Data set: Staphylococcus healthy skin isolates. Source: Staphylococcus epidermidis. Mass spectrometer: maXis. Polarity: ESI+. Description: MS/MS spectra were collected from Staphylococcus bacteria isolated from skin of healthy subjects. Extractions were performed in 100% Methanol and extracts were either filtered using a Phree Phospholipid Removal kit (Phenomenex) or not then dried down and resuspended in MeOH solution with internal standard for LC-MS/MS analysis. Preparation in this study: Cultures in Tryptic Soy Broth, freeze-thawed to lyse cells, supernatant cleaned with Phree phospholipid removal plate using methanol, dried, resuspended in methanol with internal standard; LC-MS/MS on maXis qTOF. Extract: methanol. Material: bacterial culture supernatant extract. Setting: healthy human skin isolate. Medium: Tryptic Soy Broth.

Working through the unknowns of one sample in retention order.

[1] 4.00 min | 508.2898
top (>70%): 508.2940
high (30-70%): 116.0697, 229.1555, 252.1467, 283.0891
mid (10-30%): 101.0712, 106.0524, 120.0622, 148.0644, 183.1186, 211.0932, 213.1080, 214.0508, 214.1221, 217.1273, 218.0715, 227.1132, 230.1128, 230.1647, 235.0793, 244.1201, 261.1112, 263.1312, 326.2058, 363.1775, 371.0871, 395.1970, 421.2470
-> By mass alone: 116.0697 C5H10NO2+, 101.0712 C4H9N2O+.

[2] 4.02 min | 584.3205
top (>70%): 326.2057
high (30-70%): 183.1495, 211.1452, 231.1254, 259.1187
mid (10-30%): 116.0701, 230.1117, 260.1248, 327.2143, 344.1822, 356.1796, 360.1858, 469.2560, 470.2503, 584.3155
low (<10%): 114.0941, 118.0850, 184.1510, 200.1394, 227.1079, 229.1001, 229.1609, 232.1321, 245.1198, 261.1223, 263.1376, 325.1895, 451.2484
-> By mass alone: 118.0850 C5H12NO2+, 116.0701 C5H10NO2+.

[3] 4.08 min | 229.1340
top (>70%): 229.1341 [C14H17N2O+ precursor]
mid (10-30%): 214.1106
low (<10%): 85.0668, 109.0458, 117.0516, 123.0849, 159.0550 [C9H7N2O+ (C5H10 lost)], 159.0712, 159.0942, 171.0956, 174.0803, 181.0761, 181.0969, 184.1310, 185.1062 [C12H13N2+ (C2H4O lost)], 185.1330, 199.0847 [C12H11N2O+ (C2H6 lost)], 213.1023 [C13H13N2O+ (CH4 lost)], 215.0601, 215.1141
-> Likely formula C14H16N2O ([M+H]+, ion C14H17N2O+). A better scan would help confirm this.
Candidates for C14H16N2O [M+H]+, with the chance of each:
  17% 7-methoxy-1,2,3,4-tetrahydroacridin-9-amine, COc1ccc2nc3c(c(N)c2c1)CCCC3
  83% not listed

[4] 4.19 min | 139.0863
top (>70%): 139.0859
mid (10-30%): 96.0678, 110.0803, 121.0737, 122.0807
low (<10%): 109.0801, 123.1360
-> Composition C7H11N2O+; not identified further. A better scan would help confirm this.

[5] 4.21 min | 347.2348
top (>70%): 234.1506 [C14H20NO2+ (C6H11NO lost)]
high (30-70%): 235.1474 [C18H19+ (C2H12N2O3 lost)], 347.2354 [C20H31N2O3+ precursor]
mid (10-30%): 105.0749, 109.1033, 173.1122, 229.1578 [C16H21O+ (C4H10N2O2 lost)], 251.1521 [C17H19N2+ (C3H12O3 lost)]
low (<10%): 110.0480, 110.0707, 120.0799 [C8H10N+], 133.0627, 148.0677, 155.0834 [C12H11+ (C8H20N2O3 lost)], 168.0447 [C11H6NO+ (C9H25NO2 lost)], 183.1473 [C10H19N2O+ (C10H12O2 lost)], 189.1324, 211.1369, 217.1342 [C13H17N2O+ (C7H14O2 lost)], 230.1546 [C15H20NO+ (C5H11NO2 lost)], 239.0813, 276.1374, 278.2213, 282.1731, 294.0536, 300.0721, 325.1344, 345.1745
-> Likely formula C20H30N2O3 ([M+H]+, ion C20H31N2O3+). Likely class: Carboxylic acids and derivatives. A better scan would help confirm this.

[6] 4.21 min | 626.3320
top (>70%): 229.1548 [C11H21N2O3+]
mid (10-30%): 116.0756, 183.1498 [C10H19N2O+], 230.1605, 273.1382, 282.1435, 326.2114, 344.1850, 511.2644, 626.3300 [C31H44N7O7+ precursor]
low (<10%): 185.0953 [C13H13O+], 197.1277 [C10H17N2O2+], 211.1404 [C6H19N4O4+], 216.0976, 228.1469, 230.1108, 230.1412 [C12H16N5+], 245.1362, 270.1537, 301.1401, 310.2069 [C11H28N5O5+], 326.1605, 345.1886, 358.2071, 384.2150, 512.2598, 539.0923, 623.0131
-> Tentative composition C31H44N7O7+. A better scan would help confirm this.

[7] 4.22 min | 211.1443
top (>70%): 211.1433 [C11H19N2O2+ precursor]
low (<10%): 86.0963 [C5H12N+ (C6H7NO2 lost)], 87.1001, 98.0609 [C5H8NO+ (C6H11NO lost)], 166.1202, 183.1508 [C10H19N2O+ (CO lost)]
-> Likely formula C11H18N2O2 ([M+H]+, ion C11H19N2O2+). Likely class: Carboxylic acids and derivatives.

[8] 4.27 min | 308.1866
top (>70%): 182.0799 [C9H12NO3+ (C8H14O lost)]
mid (10-30%): 127.1110 [C8H15O+ (C9H11NO3 lost)], 165.0582, 262.1801 [C16H24NO2+ (CH2O2 lost)], 308.1862 [C17H26NO4+ precursor]
low (<10%): 109.0997 [C8H13+ (C9H13NO4 lost)], 116.0648, 119.0487 [C8H7O+ (C9H19NO3 lost)], 120.0833, 136.0484, 136.0826, 137.0854, 147.0395, 154.0850, 160.0259, 160.0522, 165.0297, 166.0204, 166.0806, 167.0182, 169.0755, 183.0889, 187.0989, 260.1402, 268.3023, 288.1408, 305.0895, 306.2101
-> Likely formula C17H25NO4 ([M+H]+, ion C17H26NO4+).
Candidates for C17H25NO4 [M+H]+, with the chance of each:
  7% Tyr-C8:0, CCCCCCCC(=O)NC(Cc1ccc(O)cc1)C(=O)O
  4% CCCCCCCC(=O)NC(Cc1ccccc1O)C(=O)O (in silico)
  89% not listed
